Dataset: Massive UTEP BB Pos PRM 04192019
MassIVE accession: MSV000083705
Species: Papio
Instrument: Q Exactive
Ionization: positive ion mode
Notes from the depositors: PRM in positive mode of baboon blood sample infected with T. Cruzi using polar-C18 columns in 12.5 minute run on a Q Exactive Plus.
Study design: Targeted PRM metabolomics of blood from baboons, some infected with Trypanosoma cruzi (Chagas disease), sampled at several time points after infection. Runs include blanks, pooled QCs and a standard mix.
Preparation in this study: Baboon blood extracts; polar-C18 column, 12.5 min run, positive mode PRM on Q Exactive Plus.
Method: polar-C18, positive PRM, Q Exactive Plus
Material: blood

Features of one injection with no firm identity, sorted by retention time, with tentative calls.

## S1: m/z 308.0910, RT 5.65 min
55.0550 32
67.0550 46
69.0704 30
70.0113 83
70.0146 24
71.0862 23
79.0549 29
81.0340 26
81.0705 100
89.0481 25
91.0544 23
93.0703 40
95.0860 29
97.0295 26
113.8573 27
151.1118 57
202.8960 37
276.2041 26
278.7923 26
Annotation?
Small ions: 97.0295 C5H5O2+, 95.0860 C7H11+, 93.0703 C7H9+, 91.0544 C7H7+, 81.0705 C6H9+, 79.0549 C6H7+, 71.0862 C5H11+, 69.0704 C5H9+, 67.0550 C5H7+, 55.0550 C4H7+. Possible markers: 91.0544 (benzyl or tropylium). No formula scored well. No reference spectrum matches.

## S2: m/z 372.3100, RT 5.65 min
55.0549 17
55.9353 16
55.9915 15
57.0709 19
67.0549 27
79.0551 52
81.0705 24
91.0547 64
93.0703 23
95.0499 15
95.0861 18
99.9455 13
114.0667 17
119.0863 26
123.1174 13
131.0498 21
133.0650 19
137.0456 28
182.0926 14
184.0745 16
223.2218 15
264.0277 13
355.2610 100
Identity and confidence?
Composition C21H42NO4+; not identified further. This scan alone may not settle the call. (p = 0.93).
Peak assignments: 55.0549 = C4H7+; 57.0709 = C4H9+; 67.0549 = C5H7+; 79.0551 = C6H7+; 81.0705 = C6H9+; 91.0547 = C7H7+; 93.0703 = C7H9+; 95.0499 = C6H7O+; 95.0861 = C7H11+; 119.0863 = C9H11+; 123.1174 = C9H15+; 131.0498 = C9H7O+; 133.0650 = C9H9O+

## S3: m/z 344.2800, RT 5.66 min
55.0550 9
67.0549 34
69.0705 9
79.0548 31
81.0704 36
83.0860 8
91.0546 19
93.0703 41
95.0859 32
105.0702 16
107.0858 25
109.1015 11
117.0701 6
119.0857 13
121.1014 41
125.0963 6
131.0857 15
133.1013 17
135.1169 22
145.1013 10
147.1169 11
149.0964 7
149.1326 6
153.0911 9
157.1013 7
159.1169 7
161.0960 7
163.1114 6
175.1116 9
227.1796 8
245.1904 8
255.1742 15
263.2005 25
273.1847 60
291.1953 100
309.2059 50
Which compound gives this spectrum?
Composition C19H38NO4+; not identified further. This scan alone may not settle the call. (p = 0.96).
Peak assignments: 55.0550 = C4H7+; 67.0549 = C5H7+; 69.0705 = C5H9+; 79.0548 = C6H7+; 81.0704 = C6H9+; 83.0860 = C6H11+; 91.0546 = C7H7+; 93.0703 = C7H9+; 95.0859 = C7H11+; 105.0702 = C8H9+; 107.0858 = C8H11+; 109.1015 = C8H13+; 117.0701 = C9H9+; 119.0857 = C9H11+; 121.1014 = C9H13+; 125.0963 = C8H13O+; 131.0857 = C10H11+; 133.1013 = C10H13+; 135.1169 = C10H15+; 145.1013 = C11H13+ (loss of C8H25NO4); 147.1169 = C11H15+ (loss of C8H23NO4); 149.0964 = C10H13O+ (loss of C9H25NO3); 149.1326 = C11H17+ (loss of C8H21NO4); 153.0911 = C9H13O2+ (loss of C10H25NO2); 157.1013 = C12H13+ (loss of C7H25NO4); 159.1169 = C12H15+ (loss of C7H23NO4); 161.0960 = C11H13O+ (loss of C8H25NO3); 163.1114 = C11H15O+ (loss of C8H23NO3); 175.1116 = C12H15O+ (loss of C7H23NO3); 227.1796 = C17H23+ (loss of C2H15NO4); 245.1904 = C17H25O+ (loss of C2H13NO3); 263.2005 = C17H27O2+ (loss of C2H11NO2)

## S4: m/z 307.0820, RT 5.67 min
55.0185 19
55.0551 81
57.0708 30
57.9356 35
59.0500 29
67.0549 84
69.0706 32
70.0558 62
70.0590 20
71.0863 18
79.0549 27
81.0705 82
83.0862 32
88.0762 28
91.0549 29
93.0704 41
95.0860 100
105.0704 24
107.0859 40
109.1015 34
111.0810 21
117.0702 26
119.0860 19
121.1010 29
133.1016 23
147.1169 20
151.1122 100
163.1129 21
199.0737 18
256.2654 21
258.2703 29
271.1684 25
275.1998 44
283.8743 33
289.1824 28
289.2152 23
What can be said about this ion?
Small ions: 133.1016 C10H13+, 119.0860 C9H11+, 117.0702 C9H9+, 109.1015 C8H13+, 107.0859 C8H11+, 105.0704 C8H9+, 95.0860 C7H11+, 93.0704 C7H9+, 91.0549 C7H7+, 88.0762 C4H10NO+, 83.0862 C6H11+, 81.0705 C6H9+, 79.0549 C6H7+, 71.0863 C5H11+, 69.0706 C5H9+, 67.0549 C5H7+, 59.0500 C3H7O+, 57.0708 C4H9+, 55.0551 C4H7+, 55.0185 C3H3O+. Possible markers: 91.0549 (benzyl or tropylium). No formula scored well. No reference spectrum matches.

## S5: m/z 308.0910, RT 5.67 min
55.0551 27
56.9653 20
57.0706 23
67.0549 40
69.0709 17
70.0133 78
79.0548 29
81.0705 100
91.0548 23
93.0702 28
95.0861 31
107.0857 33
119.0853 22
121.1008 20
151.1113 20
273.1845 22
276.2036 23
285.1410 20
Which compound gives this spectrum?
Small ions: 107.0857 C8H11+, 95.0861 C7H11+, 93.0702 C7H9+, 91.0548 C7H7+, 81.0705 C6H9+, 79.0548 C6H7+, 69.0709 C5H9+, 67.0549 C5H7+, 57.0706 C4H9+, 55.0551 C4H7+. Possible markers: 91.0548 (benzyl or tropylium). No formula scored well. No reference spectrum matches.

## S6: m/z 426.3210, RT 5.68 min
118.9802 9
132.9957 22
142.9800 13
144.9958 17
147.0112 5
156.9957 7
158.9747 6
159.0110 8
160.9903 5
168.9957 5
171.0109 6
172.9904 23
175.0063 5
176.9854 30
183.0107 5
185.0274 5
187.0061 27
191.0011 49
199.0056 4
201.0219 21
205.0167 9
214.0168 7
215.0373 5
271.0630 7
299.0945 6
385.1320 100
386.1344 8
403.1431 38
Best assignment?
Composition C24H44NO5+; not identified further. This scan alone may not settle the call. Much of the strong signal is not assigned to this ion.

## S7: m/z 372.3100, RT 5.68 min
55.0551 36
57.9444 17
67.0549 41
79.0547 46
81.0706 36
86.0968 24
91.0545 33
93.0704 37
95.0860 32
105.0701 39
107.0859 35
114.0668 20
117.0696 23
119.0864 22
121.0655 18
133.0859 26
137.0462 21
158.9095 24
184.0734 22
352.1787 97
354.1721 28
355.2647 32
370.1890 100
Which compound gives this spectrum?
Best ion formula, uncertain: C21H42NO4+. (p = 0.68).
Peak assignments: 55.0551 = C4H7+; 67.0549 = C5H7+; 79.0547 = C6H7+; 81.0706 = C6H9+; 86.0968 = C5H12N+; 91.0545 = C7H7+; 93.0704 = C7H9+; 95.0860 = C7H11+; 105.0701 = C8H9+; 107.0859 = C8H11+; 117.0696 = C9H9+; 119.0864 = C9H11+; 121.0655 = C8H9O+

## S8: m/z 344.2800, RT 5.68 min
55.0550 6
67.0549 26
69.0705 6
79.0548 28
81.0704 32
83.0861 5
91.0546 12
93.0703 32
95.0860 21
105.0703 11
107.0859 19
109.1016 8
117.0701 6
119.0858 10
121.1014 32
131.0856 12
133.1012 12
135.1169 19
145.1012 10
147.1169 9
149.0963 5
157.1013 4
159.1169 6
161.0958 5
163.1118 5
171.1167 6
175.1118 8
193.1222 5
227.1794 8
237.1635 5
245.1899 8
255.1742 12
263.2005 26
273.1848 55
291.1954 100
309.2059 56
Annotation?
Composition C19H38NO4+; not identified further. This scan alone may not settle the call. (p = 0.95).
Peak assignments: 55.0550 = C4H7+; 67.0549 = C5H7+; 69.0705 = C5H9+; 79.0548 = C6H7+; 81.0704 = C6H9+; 83.0861 = C6H11+; 91.0546 = C7H7+; 93.0703 = C7H9+; 95.0860 = C7H11+; 105.0703 = C8H9+; 107.0859 = C8H11+; 109.1016 = C8H13+; 117.0701 = C9H9+; 119.0858 = C9H11+; 121.1014 = C9H13+; 131.0856 = C10H11+; 133.1012 = C10H13+; 135.1169 = C10H15+; 145.1012 = C11H13+ (loss of C8H25NO4); 147.1169 = C11H15+ (loss of C8H23NO4); 149.0963 = C10H13O+ (loss of C9H25NO3); 157.1013 = C12H13+ (loss of C7H25NO4); 159.1169 = C12H15+ (loss of C7H23NO4); 161.0958 = C11H13O+ (loss of C8H25NO3); 163.1118 = C11H15O+ (loss of C8H23NO3); 171.1167 = C13H15+ (loss of C6H23NO4); 175.1118 = C12H15O+ (loss of C7H23NO3); 227.1794 = C17H23+ (loss of C2H15NO4); 245.1899 = C17H25O+ (loss of C2H13NO3); 263.2005 = C17H27O2+ (loss of C2H11NO2)
